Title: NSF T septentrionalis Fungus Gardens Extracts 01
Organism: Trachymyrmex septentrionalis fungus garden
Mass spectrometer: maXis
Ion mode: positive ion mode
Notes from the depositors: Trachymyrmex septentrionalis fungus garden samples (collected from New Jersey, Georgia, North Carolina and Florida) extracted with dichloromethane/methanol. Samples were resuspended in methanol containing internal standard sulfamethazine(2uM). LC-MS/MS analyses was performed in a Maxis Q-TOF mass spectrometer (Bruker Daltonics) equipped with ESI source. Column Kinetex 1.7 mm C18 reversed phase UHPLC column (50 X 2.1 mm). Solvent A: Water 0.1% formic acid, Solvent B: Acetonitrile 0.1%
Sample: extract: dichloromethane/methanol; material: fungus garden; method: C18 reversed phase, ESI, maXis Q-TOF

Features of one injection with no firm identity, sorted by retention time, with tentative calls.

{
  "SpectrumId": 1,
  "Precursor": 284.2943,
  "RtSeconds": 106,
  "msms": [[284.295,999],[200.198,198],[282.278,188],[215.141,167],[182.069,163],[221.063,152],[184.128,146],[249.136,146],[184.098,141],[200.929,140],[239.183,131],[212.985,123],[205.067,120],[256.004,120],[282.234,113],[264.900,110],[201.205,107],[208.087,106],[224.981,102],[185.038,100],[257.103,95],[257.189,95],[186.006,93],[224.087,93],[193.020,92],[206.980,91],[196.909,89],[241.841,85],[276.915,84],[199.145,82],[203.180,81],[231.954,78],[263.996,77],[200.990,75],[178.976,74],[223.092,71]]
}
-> Tentative composition C18H38NO+. Some main peaks are unassigned, so the spectrum may be mixed.

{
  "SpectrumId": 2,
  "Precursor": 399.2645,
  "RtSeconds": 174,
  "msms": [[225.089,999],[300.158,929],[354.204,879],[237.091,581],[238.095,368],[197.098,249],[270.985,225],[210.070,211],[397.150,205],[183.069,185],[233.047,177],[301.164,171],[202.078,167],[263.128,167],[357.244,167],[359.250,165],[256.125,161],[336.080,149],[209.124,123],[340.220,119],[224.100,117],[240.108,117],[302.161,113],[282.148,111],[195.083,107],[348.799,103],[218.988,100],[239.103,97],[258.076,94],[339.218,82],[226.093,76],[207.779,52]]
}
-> Tentative composition C24H35N2O3+. This scan alone may not settle the call.

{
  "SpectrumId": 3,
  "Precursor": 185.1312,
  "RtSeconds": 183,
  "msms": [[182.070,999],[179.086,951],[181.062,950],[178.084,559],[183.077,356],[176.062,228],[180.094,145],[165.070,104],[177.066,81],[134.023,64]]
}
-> Tentative composition C14H17+. May be an in-source fragment. Some main peaks are unassigned, so the spectrum may be mixed.

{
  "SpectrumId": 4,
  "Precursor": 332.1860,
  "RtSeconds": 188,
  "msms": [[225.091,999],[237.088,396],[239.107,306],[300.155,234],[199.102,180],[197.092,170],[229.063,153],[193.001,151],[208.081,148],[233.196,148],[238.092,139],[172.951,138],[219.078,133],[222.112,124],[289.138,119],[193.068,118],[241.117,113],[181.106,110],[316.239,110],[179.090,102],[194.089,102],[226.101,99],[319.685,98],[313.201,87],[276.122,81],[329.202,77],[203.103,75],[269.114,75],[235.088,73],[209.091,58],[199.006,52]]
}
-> Tentative composition C19H26NO4+. Some main peaks are unassigned, so the spectrum may be mixed.

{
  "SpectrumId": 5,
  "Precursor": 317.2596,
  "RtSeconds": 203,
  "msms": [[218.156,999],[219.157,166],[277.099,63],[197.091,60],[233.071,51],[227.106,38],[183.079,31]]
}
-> Tentative composition C20H33N2O+. This scan alone may not settle the call.

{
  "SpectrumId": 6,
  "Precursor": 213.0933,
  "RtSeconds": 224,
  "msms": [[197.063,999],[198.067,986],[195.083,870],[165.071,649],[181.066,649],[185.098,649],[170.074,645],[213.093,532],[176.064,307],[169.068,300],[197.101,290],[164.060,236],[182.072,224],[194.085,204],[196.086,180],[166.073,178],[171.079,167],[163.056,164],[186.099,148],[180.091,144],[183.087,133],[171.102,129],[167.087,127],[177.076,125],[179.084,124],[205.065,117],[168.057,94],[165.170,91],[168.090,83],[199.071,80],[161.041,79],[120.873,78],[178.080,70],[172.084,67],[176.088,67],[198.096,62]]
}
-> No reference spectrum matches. Formula: undetermined. Neutral losses: H2O to 195.083, CO to 185.098, CH4O to 181.066, CH2O2 to 167.087.

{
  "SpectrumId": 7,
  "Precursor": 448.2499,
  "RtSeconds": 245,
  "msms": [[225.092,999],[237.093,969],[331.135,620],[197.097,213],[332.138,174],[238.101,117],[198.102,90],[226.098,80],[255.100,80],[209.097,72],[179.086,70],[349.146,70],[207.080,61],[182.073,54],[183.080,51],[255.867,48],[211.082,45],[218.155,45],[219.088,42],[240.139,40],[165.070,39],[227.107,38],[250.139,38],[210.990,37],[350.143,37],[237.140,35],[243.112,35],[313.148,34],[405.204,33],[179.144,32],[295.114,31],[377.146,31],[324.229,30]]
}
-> Tentative composition C28H34NO4+. This scan alone may not settle the call.

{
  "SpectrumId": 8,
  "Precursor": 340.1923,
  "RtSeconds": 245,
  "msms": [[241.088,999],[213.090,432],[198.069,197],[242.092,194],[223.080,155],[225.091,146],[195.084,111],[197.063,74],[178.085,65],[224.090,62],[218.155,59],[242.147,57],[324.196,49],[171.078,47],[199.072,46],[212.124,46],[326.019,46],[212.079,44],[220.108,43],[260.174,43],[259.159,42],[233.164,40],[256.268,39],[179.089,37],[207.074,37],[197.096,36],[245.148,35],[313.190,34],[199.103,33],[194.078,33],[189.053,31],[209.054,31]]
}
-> Tentative composition C21H26NO3+. This scan alone may not settle the call.
